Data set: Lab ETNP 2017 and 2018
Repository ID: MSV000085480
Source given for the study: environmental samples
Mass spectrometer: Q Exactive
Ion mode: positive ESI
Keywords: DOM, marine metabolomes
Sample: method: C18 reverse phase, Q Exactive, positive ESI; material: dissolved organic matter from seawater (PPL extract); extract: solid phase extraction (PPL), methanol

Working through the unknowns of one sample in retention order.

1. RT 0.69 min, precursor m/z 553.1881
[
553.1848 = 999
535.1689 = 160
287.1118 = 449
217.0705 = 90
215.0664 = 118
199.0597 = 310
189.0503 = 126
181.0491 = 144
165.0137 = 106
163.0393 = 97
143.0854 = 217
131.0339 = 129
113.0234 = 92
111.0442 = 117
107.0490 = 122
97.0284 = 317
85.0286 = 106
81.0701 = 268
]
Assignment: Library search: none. Formula candidates: C21H33N2O15+, score 0.61. If C21H33N2O15+: peaks explained: 287.1118 C13H19O7+, 217.0705 C9H13O6+, 215.0664 C8H11N2O5+, 199.0597 C9H11O5+, 189.0503 C6H9N2O5+, 181.0491 C9H9O4+, 165.0137 C3H5N2O6+, 163.0393 C9H7O3+, 143.0854 C11H11+, 131.0339 C5H7O4+, 113.0234 C5H5O3+, 111.0442 C6H7O2+, 107.0490 C7H7O+, 97.0284 C5H5O2+, 85.0286 C4H5O2+, 81.0701 C6H9+.

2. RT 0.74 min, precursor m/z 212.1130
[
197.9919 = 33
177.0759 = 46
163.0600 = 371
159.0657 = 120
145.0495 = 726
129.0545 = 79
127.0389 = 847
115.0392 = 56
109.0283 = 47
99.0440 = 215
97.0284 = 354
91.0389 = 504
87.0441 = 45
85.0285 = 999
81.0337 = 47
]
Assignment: Tentatively Methyl beta-galactoside, COC1OC(CO)C(O)C(O)C1O or a related isomer (C7H14O6, [M+NH4]+). Class: Organooxygen compounds.
Peak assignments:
177.0759 C7H13O5+ (loss of H2O + NH3)
163.0600 C6H11O5+ (loss of CH7NO)
159.0657 C7H11O4+ (loss of 2 H2O + NH3)
145.0495 C6H9O4+ (loss of CH9NO2)
129.0545 C6H9O3+ (loss of CH9NO3)
127.0389 C6H7O3+ (loss of CH11NO3)
115.0392 C5H7O3+ (loss of C2H11NO3)
109.0283 C6H5O2+
99.0440 C5H7O2+
97.0284 C5H5O2+
91.0389 C3H7O3+
87.0441 C4H7O2+
85.0285 C4H5O2+
81.0337 C5H5O+
Candidates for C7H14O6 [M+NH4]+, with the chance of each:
51% Methyl beta-galactoside, COC1OC(CO)C(O)C(O)C1O
11% 1-(5-hydroxy-4-methoxy-1,3-dioxan-2-yl)ethane-1,2-diol, COC1OC(C(O)CO)OCC1O
38% not listed

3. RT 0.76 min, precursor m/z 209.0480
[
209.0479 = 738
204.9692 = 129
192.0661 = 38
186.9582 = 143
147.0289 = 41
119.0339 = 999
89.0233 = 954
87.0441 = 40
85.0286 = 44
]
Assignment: Best ion formula, uncertain: C7H13O5S+.
Peak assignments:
209.0479 C7H13O5S+ precursor
147.0289 C5H7O5+ (loss of C2H6S)
119.0339 C4H7O4+ (loss of C3H6OS)
89.0233 C3H5O3+
85.0286 C4H5O2+

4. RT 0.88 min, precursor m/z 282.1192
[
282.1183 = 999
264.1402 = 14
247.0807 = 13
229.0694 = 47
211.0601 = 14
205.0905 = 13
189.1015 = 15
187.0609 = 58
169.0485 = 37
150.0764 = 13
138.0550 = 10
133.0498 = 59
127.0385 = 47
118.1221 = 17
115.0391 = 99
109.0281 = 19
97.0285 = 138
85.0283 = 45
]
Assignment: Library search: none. No confident formula. By mass alone: 150.0764 C5H12NO4+, 133.0498 C5H9O4+, 118.1221 C6H16NO+, 115.0391 C5H7O3+, 109.0281 C6H5O2+, 85.0283 C4H5O2+.

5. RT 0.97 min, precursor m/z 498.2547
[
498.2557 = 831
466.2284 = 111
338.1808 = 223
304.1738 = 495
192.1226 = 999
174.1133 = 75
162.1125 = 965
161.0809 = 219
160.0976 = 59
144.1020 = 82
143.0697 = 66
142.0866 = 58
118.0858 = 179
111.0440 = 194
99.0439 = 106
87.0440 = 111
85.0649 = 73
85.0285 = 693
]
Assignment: C21H40NO12+; most likely C21H39NO12 as [M+H]+. No structure assigned. Class: Organooxygen compounds.
Peak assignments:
498.2557 C21H40NO12+ precursor
466.2284 C20H36NO11+ (loss of CH4O)
338.1808 C14H28NO8+
192.1226 C8H18NO4+
174.1133 C8H16NO3+
162.1125 C7H16NO3+
161.0809 C7H13O4+
160.0976 C7H14NO3+
144.1020 C7H14NO2+
143.0697 C7H11O3+
142.0866 C7H12NO2+
118.0858 C5H12NO2+
111.0440 C6H7O2+
99.0439 C5H7O2+
87.0440 C4H7O2+
85.0649 C5H9O+
85.0285 C4H5O2+

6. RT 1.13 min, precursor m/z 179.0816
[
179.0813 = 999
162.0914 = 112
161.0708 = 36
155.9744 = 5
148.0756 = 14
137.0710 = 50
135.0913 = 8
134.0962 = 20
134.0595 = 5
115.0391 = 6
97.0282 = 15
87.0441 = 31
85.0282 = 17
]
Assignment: Best ion formula, uncertain: C9H11N2O2+.
Peak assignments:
179.0813 C9H11N2O2+ precursor
161.0708 C9H9N2O+ (loss of H2O)
137.0710 C7H9N2O+ (loss of C2H2O)
134.0595 C8H8NO+ (loss of CH3NO)
97.0282 C5H5O2+ (loss of C4H6N2)
87.0441 C4H7O2+ (loss of C5H4N2)
85.0282 C4H5O2+ (loss of C5H6N2)

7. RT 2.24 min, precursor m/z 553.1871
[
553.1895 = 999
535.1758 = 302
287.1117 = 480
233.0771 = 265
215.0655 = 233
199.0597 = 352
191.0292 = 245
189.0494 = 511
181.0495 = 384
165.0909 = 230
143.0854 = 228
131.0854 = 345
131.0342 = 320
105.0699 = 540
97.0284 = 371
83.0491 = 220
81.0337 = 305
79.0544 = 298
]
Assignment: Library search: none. No confident formula. Mass differences fit H2O to 535.1758. By mass alone: 143.0854 C11H11+, 131.0854 C10H11+, 131.0342 C5H7O4+, 105.0699 C8H9+, 97.0284 C5H5O2+, 83.0491 C5H7O+, 81.0337 C5H5O+, 79.0544 C6H7+.

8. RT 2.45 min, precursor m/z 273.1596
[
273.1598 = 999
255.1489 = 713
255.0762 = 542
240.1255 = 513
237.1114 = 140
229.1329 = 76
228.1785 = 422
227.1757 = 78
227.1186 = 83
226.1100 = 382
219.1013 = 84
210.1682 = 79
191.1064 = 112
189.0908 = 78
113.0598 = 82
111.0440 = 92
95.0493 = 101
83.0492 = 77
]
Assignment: C16H21N2O2+; most likely C16H20N2O2 as [M+H]+. No structure assigned.
Peak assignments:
273.1598 C16H21N2O2+ precursor
255.1489 C16H19N2O+ (loss of H2O)
240.1255 C15H16N2O+•
229.1329 C14H17N2O+ (loss of C2H4O)
227.1186 C14H15N2O+ (loss of C2H6O)
226.1100 C14H14N2O+•
191.1064 C12H15O2+ (loss of C4H6N2)
189.0908 C12H13O2+ (loss of C4H8N2)
113.0598 C6H9O2+
111.0440 C6H7O2+
95.0493 C6H7O+
83.0492 C5H7O+

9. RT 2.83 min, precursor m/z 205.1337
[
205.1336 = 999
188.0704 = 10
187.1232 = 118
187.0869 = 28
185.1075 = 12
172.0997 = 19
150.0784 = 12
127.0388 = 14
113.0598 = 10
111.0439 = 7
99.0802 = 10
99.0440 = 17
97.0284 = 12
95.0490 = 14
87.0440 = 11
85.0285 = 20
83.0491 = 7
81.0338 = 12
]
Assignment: Best ion formula, uncertain: C12H17N2O+.
Peak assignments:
205.1336 C12H17N2O+ precursor
187.1232 C12H15N2+ (loss of H2O)
172.0997 C11H12N2+•
150.0784 C8H10N2O+•
99.0802 C6H11O+
95.0490 C6H7O+
83.0491 C5H7O+
81.0338 C5H5O+

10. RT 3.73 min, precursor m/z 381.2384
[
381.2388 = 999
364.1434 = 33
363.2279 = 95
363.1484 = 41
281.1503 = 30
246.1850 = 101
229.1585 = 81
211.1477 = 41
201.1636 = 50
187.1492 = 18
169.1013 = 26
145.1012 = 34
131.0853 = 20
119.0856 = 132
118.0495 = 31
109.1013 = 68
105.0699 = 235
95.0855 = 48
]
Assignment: Best ion formula, uncertain: C20H33N2O5+. A better scan would help confirm this.
Peak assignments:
381.2388 C20H33N2O5+ precursor
363.2279 C20H31N2O4+ (loss of H2O)
281.1503 C14H21N2O4+
246.1850 C16H24NO+
229.1585 C16H21O+
201.1636 C15H21+
169.1013 C13H13+
131.0853 C10H11+
119.0856 C9H11+
118.0495 C4H8NO3+
109.1013 C8H13+
105.0699 C8H9+
95.0855 C7H11+

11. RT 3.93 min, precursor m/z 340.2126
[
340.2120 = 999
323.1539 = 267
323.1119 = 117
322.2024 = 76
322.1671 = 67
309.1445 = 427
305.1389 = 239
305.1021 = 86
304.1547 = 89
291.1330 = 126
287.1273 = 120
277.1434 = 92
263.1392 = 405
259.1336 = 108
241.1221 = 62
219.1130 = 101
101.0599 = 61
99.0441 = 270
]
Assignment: Best ion formula, uncertain: C18H30NO5+. Another ion of the same compound would help confirm this.

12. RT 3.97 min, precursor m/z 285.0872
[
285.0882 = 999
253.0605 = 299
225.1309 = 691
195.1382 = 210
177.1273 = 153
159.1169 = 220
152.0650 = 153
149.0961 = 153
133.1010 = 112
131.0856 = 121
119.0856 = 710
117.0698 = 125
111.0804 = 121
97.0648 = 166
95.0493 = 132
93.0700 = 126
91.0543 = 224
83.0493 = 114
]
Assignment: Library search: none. No confident formula. Mass differences fit CH4O to 253.0605. By mass alone: 159.1169 C12H15+, 149.0961 C10H13O+, 131.0856 C10H11+, 119.0856 C9H11+, 117.0698 C9H9+, 111.0804 C7H11O+, 97.0648 C6H9O+, 95.0493 C6H7O+, 93.0700 C7H9+, 91.0543 C7H7+, 83.0493 C5H7O+.

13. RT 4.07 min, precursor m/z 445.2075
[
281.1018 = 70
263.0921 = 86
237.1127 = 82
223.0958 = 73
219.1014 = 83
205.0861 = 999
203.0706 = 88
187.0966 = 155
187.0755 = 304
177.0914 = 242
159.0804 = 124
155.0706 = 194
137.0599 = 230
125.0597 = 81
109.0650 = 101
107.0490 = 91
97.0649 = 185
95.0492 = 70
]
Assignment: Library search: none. Formula candidates: C21H33O10+, score 0.87. The first would be C21H32O10 as [M+H]+. If C21H33O10+: main product ions: 281.1018 C14H17O6+, 237.1127 C13H17O4+, 223.0958 C12H15O4+, 219.1014 C13H15O3+, 205.0861 C12H13O3+, 203.0706 C12H11O3+, 187.0966 C9H15O4+, 187.0755 C12H11O2+, 177.0914 C11H13O2+, 159.0804 C11H11O+, 155.0706 C8H11O3+, 137.0599 C8H9O2+, 125.0597 C7H9O2+, 109.0650 C7H9O+, 107.0490 C7H7O+, 97.0649 C6H9O+, 95.0492 C6H7O+.

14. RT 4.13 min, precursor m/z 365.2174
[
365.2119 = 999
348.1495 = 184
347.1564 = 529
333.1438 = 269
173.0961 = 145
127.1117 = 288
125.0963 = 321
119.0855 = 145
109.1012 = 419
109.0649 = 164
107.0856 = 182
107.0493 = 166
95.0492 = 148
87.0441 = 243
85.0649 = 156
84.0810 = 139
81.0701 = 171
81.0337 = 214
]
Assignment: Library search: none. No confident formula. By mass alone: 127.1117 C8H15O+, 125.0963 C8H13O+, 119.0855 C9H11+, 109.1012 C8H13+, 109.0649 C7H9O+, 107.0856 C8H11+, 107.0493 C7H7O+, 95.0492 C6H7O+, 87.0441 C4H7O2+, 85.0649 C5H9O+, 84.0810 C5H10N+, 81.0701 C6H9+, 81.0337 C5H5O+.

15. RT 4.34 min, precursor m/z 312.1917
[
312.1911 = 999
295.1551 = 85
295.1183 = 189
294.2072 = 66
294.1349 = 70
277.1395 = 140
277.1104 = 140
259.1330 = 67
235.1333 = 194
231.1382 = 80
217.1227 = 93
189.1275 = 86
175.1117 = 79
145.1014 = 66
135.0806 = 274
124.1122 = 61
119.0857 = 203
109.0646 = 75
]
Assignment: Best ion formula, uncertain: C15H26N3O4+. Another ion of the same compound would help confirm this.
Peak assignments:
312.1911 C15H26N3O4+ precursor
235.1333 C14H19O3+ (loss of CH7N3O)
217.1227 C14H17O2+ (loss of CH9N3O2)
189.1275 C13H17O+
175.1117 C12H15O+
124.1122 C8H14N+
119.0857 C9H11+
109.0646 C7H9O+

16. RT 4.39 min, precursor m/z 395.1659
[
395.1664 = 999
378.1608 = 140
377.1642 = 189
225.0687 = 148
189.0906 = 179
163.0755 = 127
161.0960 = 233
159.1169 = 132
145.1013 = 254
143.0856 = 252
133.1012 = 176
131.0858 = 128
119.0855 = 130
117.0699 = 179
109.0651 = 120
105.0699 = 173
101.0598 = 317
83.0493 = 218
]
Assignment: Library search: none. No confident formula. By mass alone: 159.1169 C12H15+, 143.0856 C11H11+, 131.0858 C10H11+, 119.0855 C9H11+, 117.0699 C9H9+, 109.0651 C7H9O+, 105.0699 C8H9+, 101.0598 C5H9O2+, 83.0493 C5H7O+.

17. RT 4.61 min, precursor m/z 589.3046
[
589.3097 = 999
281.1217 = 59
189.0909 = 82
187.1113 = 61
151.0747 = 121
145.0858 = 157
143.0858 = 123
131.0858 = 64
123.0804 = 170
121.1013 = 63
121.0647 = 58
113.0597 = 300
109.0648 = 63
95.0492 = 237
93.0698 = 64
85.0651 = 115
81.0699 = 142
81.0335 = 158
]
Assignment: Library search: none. No confident formula. By mass alone: 143.0858 C11H11+, 131.0858 C10H11+, 123.0804 C8H11O+, 121.0647 C8H9O+, 113.0597 C6H9O2+, 109.0648 C7H9O+, 95.0492 C6H7O+, 93.0698 C7H9+, 85.0651 C5H9O+, 81.0699 C6H9+, 81.0335 C5H5O+.

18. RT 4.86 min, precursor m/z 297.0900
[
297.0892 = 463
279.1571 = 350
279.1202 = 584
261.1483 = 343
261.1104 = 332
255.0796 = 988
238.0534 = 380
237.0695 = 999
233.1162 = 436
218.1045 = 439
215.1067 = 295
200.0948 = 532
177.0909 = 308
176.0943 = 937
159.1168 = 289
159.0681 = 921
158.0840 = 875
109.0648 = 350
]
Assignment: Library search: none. Formula candidates: C13H17N2O4S+, score 0.25. Mass differences fit C2H2O to 255.0796, C2H4O2 to 237.0695. By mass alone: 159.1168 C12H15+, 109.0648 C7H9O+.

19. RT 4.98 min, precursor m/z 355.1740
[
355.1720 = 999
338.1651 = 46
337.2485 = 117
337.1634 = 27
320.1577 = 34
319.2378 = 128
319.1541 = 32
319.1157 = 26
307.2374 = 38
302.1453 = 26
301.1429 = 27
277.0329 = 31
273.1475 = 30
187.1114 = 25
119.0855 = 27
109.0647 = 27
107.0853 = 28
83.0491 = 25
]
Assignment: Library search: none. No confident formula. Mass differences fit H2O to 337.1634, 3 H2O to 301.1429. By mass alone: 119.0855 C9H11+, 109.0647 C7H9O+, 107.0853 C8H11+, 83.0491 C5H7O+.

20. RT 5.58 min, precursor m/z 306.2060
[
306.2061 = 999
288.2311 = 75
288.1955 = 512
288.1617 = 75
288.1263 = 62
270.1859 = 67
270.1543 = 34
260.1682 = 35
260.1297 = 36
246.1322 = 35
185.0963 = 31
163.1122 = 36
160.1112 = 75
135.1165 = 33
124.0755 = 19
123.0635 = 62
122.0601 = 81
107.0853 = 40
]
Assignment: C18H28NO3+; most likely C18H27NO3 as [M+H]+. No structure assigned.
Peak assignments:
306.2061 C18H28NO3+ precursor
288.1955 C18H26NO2+ (loss of H2O)
270.1859 C18H24NO+ (loss of 2 H2O)
163.1122 C11H15O+
160.1112 C11H14N+
135.1165 C10H15+
122.0601 C7H8NO+
107.0853 C8H11+

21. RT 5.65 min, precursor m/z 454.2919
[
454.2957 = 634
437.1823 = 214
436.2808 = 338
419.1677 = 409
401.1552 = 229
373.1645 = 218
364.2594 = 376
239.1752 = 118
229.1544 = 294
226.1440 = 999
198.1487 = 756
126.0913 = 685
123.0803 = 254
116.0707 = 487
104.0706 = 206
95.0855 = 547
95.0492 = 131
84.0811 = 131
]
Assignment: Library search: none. Formula candidates: C23H40N3O6+, score 0.67. The first would be C23H39N3O6 as [M+H]+. If C23H40N3O6+: fragments: 436.2808 C23H38N3O5+, 364.2594 C20H34N3O3+, 239.1752 C13H23N2O2+, 229.1544 C11H21N2O3+, 226.1440 C12H20NO3+, 198.1487 C11H20NO2+, 126.0913 C7H12NO+, 123.0803 C8H11O+, 116.0707 C5H10NO2+, 104.0706 C4H10NO2+, 95.0855 C7H11+, 95.0492 C6H7O+, 84.0811 C5H10N+. Mass differences fit H2O to 436.2808.

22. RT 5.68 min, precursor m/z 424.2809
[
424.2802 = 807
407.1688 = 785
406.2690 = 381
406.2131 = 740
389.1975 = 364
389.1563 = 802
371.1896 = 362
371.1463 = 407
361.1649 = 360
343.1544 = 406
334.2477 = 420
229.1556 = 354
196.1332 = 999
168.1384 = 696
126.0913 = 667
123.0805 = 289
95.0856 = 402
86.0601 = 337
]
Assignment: Best ion formula, uncertain: C22H38N3O5+.
Peak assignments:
424.2802 C22H38N3O5+ precursor
406.2690 C22H36N3O4+ (loss of H2O)
334.2477 C19H32N3O2+ (loss of C3H6O3)
196.1332 C11H18NO2+
168.1384 C10H18NO+
126.0913 C7H12NO+
123.0805 C8H11O+
95.0856 C7H11+
86.0601 C4H8NO+

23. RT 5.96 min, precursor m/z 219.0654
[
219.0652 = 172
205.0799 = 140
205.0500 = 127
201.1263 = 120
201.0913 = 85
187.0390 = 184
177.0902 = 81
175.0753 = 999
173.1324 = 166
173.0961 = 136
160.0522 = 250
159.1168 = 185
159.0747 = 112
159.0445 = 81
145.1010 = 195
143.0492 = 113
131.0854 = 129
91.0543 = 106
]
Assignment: C12H11O4+; most likely C12H10O4 as [M+H]+. No structure assigned.
Peak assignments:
219.0652 C12H11O4+ precursor
205.0500 C11H9O4+ (loss of CH2)
187.0390 C11H7O3+ (loss of CH4O)
175.0753 C11H11O2+ (loss of CO2)
160.0522 C10H8O2+•
159.0445 C10H7O2+ (loss of C2H4O2)
143.0492 C10H7O+ (loss of C2H4O3)
131.0854 C10H11+ (loss of C2O4)
91.0543 C7H7+

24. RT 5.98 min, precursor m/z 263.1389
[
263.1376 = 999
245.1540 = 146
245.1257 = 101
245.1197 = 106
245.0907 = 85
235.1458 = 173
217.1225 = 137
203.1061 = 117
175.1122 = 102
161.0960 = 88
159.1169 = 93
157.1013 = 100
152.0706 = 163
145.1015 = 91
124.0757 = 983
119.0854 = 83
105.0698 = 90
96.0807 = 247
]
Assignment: Best ion formula, uncertain: C14H19N2O3+.
Peak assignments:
263.1376 C14H19N2O3+ precursor
203.1061 C13H15O2+ (loss of CH4N2O)
175.1122 C12H15O+ (loss of C2H4N2O2)
161.0960 C11H13O+
159.1169 C12H15+
157.1013 C12H13+
152.0706 C8H10NO2+
124.0757 C7H10NO+
119.0854 C9H11+
105.0698 C8H9+
96.0807 C6H10N+

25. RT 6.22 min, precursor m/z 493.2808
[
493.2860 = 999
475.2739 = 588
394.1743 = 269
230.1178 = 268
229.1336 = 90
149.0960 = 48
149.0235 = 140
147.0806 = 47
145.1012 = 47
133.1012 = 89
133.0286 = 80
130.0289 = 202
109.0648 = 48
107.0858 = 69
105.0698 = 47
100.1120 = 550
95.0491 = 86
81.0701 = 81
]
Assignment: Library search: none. No confident formula. By mass alone: 149.0960 C10H13O+, 109.0648 C7H9O+, 107.0858 C8H11+, 105.0698 C8H9+, 100.1120 C6H14N+, 95.0491 C6H7O+, 81.0701 C6H9+.
